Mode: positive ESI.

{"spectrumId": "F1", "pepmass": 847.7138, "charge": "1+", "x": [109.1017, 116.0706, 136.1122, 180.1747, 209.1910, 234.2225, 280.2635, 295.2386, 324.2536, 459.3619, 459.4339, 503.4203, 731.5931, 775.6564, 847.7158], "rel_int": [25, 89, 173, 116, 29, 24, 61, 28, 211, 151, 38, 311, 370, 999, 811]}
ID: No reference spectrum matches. No formula scored well. Low-mass fragments fit 136.1122 C9H14N+, 116.0706 C5H10NO2+. Eluted at 7.7 min.

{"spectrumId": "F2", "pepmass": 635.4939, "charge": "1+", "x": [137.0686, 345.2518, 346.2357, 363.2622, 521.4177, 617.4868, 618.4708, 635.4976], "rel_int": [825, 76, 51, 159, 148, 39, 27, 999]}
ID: Ion C35H68N2NaO6+, likely [M+Na]+ of C35H68N2O6; structure open. Another ion of the same compound would help confirm this. (p = 0.80). Eluted at 7.7 min.

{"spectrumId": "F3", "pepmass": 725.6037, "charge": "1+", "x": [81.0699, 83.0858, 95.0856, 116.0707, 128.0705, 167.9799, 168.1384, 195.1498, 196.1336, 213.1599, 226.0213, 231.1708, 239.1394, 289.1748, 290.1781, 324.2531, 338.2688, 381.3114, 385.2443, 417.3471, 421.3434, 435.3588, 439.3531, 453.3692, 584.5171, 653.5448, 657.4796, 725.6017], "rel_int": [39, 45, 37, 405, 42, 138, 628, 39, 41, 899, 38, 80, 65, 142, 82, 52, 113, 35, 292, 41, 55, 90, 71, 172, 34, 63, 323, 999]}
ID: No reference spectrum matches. Tentative formulas, best first: C42H81N2O7+, score 0.30. Low-mass fragments fit 116.0707 C5H10NO2+. Eluted at 7.7 min.

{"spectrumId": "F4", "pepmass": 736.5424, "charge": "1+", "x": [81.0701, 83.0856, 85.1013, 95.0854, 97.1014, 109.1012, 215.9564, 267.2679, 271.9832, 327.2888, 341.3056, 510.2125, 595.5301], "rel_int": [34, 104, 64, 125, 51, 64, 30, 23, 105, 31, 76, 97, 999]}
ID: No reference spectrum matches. No formula scored well. Low-mass fragments fit 109.1012 C8H13+, 97.1014 C7H13+, 95.0854 C7H11+, 85.1013 C6H13+, 83.0856 C6H11+. Eluted at 7.8 min.

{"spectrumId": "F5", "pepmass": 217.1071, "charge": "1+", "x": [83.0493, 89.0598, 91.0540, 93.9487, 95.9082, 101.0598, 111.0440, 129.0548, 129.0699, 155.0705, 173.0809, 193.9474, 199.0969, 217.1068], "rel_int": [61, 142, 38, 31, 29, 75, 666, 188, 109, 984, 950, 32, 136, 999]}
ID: [M+H]+ of C10H16O5; a weak lead is Lactone G (AA-DEG), O=C1CCCCC(=O)OCCOCCO1 or something close to it. (p = 0.61). Eluted at 8.3 min.
Candidates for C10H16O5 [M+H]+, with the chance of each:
- Lactone G (AA-DEG), O=C1CCCCC(=O)OCCOCCO1 0.31
- none of these 0.69

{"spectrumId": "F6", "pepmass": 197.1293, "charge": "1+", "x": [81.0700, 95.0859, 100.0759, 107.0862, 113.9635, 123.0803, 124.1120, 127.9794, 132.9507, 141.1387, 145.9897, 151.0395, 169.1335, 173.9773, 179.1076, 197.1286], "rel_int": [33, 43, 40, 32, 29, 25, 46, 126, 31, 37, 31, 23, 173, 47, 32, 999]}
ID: Tentative composition C10H17N2O2+. A better scan would help confirm this. (p = 0.70). Eluted at 8.4 min.

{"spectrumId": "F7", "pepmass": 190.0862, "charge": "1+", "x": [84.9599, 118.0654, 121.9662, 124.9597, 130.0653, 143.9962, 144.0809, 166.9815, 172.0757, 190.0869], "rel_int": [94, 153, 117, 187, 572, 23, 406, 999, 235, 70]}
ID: Ion C11H12NO2+, likely [M+H]+ of C11H11NO2; structure open. (p = 0.88). Eluted at 8.6 min.
Candidates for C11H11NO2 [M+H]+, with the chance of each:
- Indole-3-propionic acid, O=C(O)CCc1c[nH]c2ccccc12 0.15
- none of these 0.85

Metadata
Source: Amycolatopsis
Instrument: Q-Exactive
Study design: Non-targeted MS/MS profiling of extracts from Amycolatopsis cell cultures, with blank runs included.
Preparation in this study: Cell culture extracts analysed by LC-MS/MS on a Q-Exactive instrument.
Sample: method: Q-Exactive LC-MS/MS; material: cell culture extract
Title: Amycolatopsis Extracts
